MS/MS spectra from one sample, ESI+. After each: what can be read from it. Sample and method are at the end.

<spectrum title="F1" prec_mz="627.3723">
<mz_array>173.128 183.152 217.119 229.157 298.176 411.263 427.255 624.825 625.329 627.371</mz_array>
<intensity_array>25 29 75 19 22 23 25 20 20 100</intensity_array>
<ann>"C8H17N2O2+" "" "" "C11H21N2O3+" "C14H24N3O4+" "" "" "" "" "C29H51N6O9+ (precursor)"</ann>
</spectrum>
Tentative composition C29H51N6O9+. Estimated probability 0.58. Elutes at 184 s.
Structure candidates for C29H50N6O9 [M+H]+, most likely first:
0.33 CCC(C)C(NC(=O)C1CCCN1C(=O)C(N)C(C)C)C(=O)NC(C(=O)N1CCCC1C(=O)NC(C(=O)O)C(C)O)C(C)O
0.03 CCC(C)C(NC(=O)C1CCCN1C(=O)C(NC(=O)C1CCCN1C(=O)C(NC(=O)C(N)CO)C(C)CC)C(C)O)C(=O)O
0.64 something else

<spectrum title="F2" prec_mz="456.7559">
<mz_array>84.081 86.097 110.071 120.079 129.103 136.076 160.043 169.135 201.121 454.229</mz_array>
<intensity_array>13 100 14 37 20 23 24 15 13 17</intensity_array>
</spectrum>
Small ions: 86.097 C5H12N+, 84.081 C5H10N+. Commonly read as 86.097 (leucine or isoleucine immonium), though other structures fit. No formula scored well. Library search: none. Elutes at 191 s.

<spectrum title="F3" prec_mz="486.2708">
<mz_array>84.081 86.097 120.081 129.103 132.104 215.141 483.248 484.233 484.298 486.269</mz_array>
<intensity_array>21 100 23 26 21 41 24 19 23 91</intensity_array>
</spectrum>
Small ions: 132.104 C6H14NO2+, 120.081 C8H10N+, 86.097 C5H12N+, 84.081 C5H10N+. Commonly read as 120.081 (phenylalanine immonium), 86.097 (leucine or isoleucine immonium), 84.081 (lysine or pipecolate immonium), though other structures fit. No formula scored well. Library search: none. Elutes at 196 s.

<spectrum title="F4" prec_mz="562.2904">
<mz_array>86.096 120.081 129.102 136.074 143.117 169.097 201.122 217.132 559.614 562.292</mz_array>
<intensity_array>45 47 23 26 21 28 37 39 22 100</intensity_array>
<ann>"C5H12N+" "C8H10N+" "C6H13N2O+" "" "C7H15N2O+" "" "" "" "" "C24H44N5O8S+ (precursor)"</ann>
</spectrum>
Tentative composition C24H44N5O8S+. This spectrum alone may not be enough to confirm it. Estimated probability 0.60. Elutes at 203 s.

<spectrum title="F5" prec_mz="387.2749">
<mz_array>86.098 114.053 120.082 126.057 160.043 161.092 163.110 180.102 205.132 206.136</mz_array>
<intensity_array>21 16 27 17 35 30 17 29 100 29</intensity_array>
<ann>"C5H12N+" "C3H9NNaO2+" "C8H10N+" "" "" "" "C9H16NaO+" "C10H14NO2+" "C10H18N2NaO+ loss of C10H18N2O" ""</ann>
</spectrum>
Tentative composition C20H36N4NaO2+. This scan alone may not settle the call. Estimated probability 0.81. Elutes at 208 s.

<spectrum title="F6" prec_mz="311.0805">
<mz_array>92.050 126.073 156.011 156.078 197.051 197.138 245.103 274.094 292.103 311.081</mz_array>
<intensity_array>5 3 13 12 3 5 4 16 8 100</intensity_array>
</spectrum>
Tentative composition C12H15N4O4S+. Elutes at 223 s.

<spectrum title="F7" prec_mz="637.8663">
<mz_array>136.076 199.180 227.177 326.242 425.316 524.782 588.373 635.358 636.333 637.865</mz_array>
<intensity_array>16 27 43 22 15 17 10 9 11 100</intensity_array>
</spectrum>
No formula scored well. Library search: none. Elutes at 225 s.

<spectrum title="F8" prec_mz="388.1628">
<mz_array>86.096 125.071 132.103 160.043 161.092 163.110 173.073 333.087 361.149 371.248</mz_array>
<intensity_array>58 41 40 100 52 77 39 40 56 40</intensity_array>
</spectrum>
Small ions: 161.092 C6H13N2O3+, 132.103 C6H14NO2+, 86.096 C5H12N+. Commonly read as 86.096 (leucine or isoleucine immonium), though other structures fit. No formula scored well. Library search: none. Elutes at 225 s.

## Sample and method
Species: Mus musculus
MS platform: maXis
Study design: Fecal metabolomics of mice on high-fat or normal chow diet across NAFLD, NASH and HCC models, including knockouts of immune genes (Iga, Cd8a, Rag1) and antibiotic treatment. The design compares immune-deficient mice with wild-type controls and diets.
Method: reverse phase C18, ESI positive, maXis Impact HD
Extract: ethanol-water (9:1)
Material: feces
Title: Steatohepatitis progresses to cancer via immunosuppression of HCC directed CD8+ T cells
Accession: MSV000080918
